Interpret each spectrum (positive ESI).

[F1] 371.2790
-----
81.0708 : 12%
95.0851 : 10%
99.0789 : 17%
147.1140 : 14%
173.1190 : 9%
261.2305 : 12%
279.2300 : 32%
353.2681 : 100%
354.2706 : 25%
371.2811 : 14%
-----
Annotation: Best ion formula, uncertain: C21H39O5+. This scan alone may not settle the call. Elutes at 7.5 min.
Peaks: 371.2811 C21H39O5+ precursor; 353.2681 C21H37O4+ loss of H2O; 279.2300 C18H31O2+ loss of C3H8O3; 95.0851 C7H11+

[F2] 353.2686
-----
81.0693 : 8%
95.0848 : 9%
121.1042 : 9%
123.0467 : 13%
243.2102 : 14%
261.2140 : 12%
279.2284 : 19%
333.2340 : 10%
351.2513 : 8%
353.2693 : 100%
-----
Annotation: Small ions: 95.0848 C7H11+, 81.0693 C6H9+. Elutes at 7.5 min.

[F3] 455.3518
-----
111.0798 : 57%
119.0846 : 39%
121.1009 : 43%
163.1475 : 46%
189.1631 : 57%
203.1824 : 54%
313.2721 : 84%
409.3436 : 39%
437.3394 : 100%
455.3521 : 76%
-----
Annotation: Likely formula C30H46O3 ([M+H]+, ion C30H47O3+). Elutes at 7.5 min.

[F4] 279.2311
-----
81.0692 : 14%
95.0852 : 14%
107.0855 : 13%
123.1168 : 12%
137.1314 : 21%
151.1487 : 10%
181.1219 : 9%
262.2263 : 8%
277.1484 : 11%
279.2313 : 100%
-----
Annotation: Small ions: 137.1314 C10H17+, 123.1168 C9H15+, 107.0855 C8H11+, 95.0852 C7H11+, 81.0692 C6H9+. Elutes at 7.6 min.

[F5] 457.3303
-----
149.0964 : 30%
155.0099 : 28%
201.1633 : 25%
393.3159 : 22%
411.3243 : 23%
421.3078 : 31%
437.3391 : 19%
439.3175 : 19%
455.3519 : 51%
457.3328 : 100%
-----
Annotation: Precursor loses 2 H2O to 421.3078, CH2O2 to 411.3243. Elutes at 7.6 min.

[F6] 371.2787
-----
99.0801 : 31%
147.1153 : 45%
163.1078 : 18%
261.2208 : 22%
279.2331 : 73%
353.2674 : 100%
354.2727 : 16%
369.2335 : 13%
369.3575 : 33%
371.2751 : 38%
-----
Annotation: The ion is C21H39O5+. Elutes at 7.6 min.

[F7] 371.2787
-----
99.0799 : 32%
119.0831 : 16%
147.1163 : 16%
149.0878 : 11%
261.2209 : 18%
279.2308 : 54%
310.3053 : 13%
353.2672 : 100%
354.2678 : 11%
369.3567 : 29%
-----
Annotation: Best ion formula, uncertain: C21H39O5+. Elutes at 7.6 min.
Peaks: 353.2672 C21H37O4+ loss of H2O; 279.2308 C18H31O2+ loss of C3H8O3; 261.2209 C18H29O+; 147.1163 C11H15+; 99.0799 C6H11O+

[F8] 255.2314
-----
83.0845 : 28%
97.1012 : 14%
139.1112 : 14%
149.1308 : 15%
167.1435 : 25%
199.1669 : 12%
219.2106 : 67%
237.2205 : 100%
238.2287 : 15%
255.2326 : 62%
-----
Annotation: Formula candidates: C16H31O2+ (55% of fragment height). If C16H31O2+: assigned ions: 237.2205 C16H29O+, 219.2106 C16H27+, 139.1112 C9H15O+, 97.1012 C7H13+, 83.0845 C6H11+. Precursor loses H2O to 237.2205, 2 H2O to 219.2106. Elutes at 7.6 min.

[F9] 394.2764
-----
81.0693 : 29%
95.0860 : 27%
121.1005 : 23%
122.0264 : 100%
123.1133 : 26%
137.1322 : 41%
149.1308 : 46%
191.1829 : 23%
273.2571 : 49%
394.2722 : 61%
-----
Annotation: Tentatively S-geranylgeranyl-cysteine, CC(C)=CCCC(C)=CCCC(C)=CCCC(C)=CCSCC(N)C(=O)O or a related isomer (C23H39NO2S, [M+H]+). Likely class: Prenol lipids. Elutes at 7.6 min.
Chance of each structure for C23H39NO2S [M+H]+: 33% S-geranylgeranyl-cysteine, CC(C)=CCCC(C)=CCCC(C)=CCCC(C)=CCSCC(N)C(=O)O; 6% CC(C)=CCCC(C)=CCC(C=C(C)CCC=C(C)C)SCC(N)C(=O)O; 5% CC(C)=CCCC(C)=CCCC(C)=CCCC(C)=CCNC(CS)C(=O)O; 3% CC(C)=CCCC(C)=CCCC(C)=CCCC(C)=CCOC(=O)C(N)CS; 53% something else
Peaks: 394.2722 C23H40NO2S+ precursor; 273.2571 C20H33+; 149.1308 C11H17+; 137.1322 C10H17+; 122.0264 C3H8NO2S+; 121.1005 C9H13+; 95.0860 C7H11+; 81.0693 C6H9+

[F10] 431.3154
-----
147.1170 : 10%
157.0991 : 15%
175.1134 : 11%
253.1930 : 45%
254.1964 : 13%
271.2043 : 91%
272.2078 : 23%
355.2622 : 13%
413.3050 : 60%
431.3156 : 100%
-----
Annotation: Best ion formula, uncertain: C27H43O4+. This scan alone may not settle the call. Elutes at 7.6 min.
Peaks: 431.3156 C27H43O4+ precursor; 355.2622 C24H35O2+ loss of C3H8O2; 271.2043 C19H27O+; 253.1930 C19H25+; 147.1170 C11H15+

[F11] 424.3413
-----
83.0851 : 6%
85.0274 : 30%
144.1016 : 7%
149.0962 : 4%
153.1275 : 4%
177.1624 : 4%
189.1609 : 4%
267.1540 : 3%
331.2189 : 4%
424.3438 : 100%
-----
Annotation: Small ions: 144.1016 C7H14NO2+, 83.0851 C6H11+. Elutes at 7.6 min.

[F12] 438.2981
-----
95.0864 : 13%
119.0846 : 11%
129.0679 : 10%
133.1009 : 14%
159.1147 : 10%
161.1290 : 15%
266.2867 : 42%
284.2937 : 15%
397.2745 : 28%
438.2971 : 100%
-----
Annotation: The ion is C21H45NO6P+. This scan alone may not settle the call. Elutes at 7.6 min.

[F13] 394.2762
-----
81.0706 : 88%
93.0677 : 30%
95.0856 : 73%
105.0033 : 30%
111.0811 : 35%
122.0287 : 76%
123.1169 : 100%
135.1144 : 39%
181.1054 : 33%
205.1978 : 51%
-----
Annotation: Best ion formula, uncertain: C23H40NO2S+. Elutes at 7.7 min.

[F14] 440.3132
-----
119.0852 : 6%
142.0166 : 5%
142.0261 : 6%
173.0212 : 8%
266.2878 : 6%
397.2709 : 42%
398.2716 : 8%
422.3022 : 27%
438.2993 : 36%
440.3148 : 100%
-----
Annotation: Best ion formula, uncertain: C28H42NO3+. This scan alone may not settle the call. Elutes at 7.7 min.

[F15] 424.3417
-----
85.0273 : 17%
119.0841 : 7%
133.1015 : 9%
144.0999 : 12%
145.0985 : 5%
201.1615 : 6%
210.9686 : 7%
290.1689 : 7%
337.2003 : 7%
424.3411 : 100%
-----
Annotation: Best ion formula, uncertain: C25H46NO4+. Elutes at 7.7 min.

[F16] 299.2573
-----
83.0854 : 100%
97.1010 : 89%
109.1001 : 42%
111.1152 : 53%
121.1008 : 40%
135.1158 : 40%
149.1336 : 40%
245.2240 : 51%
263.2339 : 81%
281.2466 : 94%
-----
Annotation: The ion is C18H35O3+. Elutes at 7.7 min.
Peaks: 281.2466 C18H33O2+ loss of H2O; 135.1158 C10H15+; 121.1008 C9H13+; 109.1001 C8H13+; 97.1010 C7H13+; 83.0854 C6H11+

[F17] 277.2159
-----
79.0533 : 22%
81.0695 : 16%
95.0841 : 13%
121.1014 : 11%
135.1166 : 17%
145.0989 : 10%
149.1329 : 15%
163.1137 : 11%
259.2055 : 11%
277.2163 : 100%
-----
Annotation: The ion is C18H29O2+. Elutes at 7.7 min.

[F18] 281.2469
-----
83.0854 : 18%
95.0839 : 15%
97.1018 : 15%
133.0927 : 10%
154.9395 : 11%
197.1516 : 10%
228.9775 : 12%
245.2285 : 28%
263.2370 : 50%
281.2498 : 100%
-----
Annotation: Precursor loses H2O to 263.2370. Small ions: 83.0854 C6H11+. Elutes at 7.7 min.

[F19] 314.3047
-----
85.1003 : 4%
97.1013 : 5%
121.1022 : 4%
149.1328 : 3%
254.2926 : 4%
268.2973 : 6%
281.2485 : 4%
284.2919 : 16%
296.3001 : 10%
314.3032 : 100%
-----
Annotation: Best ion formula, uncertain: C19H40NO2+. Elutes at 7.7 min.

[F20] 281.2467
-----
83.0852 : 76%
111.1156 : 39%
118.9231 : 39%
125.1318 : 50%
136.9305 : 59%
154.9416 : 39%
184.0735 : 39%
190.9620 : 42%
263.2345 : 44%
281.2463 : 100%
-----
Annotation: Precursor loses H2O to 263.2345. Small ions: 125.1318 C9H17+, 83.0852 C6H11+. Elutes at 7.7 min.

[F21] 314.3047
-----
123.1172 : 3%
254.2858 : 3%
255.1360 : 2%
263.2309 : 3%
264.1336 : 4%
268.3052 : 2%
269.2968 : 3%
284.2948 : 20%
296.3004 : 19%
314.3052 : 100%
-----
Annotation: The ion is C19H40NO2+. Elutes at 7.7 min.

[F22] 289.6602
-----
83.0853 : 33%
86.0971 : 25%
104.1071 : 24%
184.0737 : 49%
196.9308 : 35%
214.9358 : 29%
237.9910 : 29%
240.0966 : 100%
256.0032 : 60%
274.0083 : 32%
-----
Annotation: Small ions: 83.0853 C6H11+. Elutes at 7.7 min.

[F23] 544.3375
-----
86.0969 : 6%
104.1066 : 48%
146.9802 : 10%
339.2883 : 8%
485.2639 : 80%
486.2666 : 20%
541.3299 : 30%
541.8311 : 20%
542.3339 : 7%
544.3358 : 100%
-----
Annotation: The ion is C26H52NNaO7P+. Elutes at 7.8 min.

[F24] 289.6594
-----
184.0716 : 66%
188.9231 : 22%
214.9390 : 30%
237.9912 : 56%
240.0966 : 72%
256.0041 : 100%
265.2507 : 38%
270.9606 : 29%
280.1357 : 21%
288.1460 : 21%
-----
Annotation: Not annotated. Elutes at 7.8 min.

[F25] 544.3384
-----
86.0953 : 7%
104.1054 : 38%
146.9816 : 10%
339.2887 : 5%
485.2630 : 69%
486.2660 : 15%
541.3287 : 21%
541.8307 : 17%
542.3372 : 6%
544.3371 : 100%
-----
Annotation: Likely formula C26H52NO7P ([M+Na]+, ion C26H52NNaO7P+). Elutes at 7.8 min.

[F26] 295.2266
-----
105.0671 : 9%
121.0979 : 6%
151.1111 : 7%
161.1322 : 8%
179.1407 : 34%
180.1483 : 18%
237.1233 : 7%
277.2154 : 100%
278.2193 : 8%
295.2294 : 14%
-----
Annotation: Tentatively the lipid FA 18:3;O (C18H30O3, [M+H]+). Elutes at 7.8 min.
Peaks: 277.2154 C18H29O2+ loss of H2O; 161.1322 C12H17+; 151.1111 C10H15O+

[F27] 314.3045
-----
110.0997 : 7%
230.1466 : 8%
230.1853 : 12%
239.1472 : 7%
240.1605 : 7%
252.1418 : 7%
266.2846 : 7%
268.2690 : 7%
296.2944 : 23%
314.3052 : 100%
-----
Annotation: Likely formula C19H39NO2 ([M+H]+, ion C19H40NO2+). Elutes at 7.8 min.

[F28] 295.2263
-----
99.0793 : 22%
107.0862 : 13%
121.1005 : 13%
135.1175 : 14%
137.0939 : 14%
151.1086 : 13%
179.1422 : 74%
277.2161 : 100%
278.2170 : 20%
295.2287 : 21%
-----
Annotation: The ion is C18H31O3+. This scan alone may not settle the call. Elutes at 7.8 min.
Peaks: 295.2287 C18H31O3+ precursor; 277.2161 C18H29O2+ loss of H2O; 179.1422 C12H19O+; 121.1005 C9H13+; 99.0793 C6H11O+

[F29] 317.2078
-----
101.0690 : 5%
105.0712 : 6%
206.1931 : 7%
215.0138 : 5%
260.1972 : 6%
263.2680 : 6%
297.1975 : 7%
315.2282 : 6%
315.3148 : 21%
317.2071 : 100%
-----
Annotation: The ion is C18H30NaO3+. This ion alone may not settle the call. Elutes at 7.8 min.

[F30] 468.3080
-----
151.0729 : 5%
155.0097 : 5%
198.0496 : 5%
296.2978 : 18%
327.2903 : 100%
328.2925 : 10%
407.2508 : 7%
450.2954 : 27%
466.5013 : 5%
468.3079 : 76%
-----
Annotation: The ion is C22H47NO7P+. Elutes at 7.8 min.

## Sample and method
Species: Mus musculus
Acquired on: maXis
Health: autism spectrum disorder model
Project: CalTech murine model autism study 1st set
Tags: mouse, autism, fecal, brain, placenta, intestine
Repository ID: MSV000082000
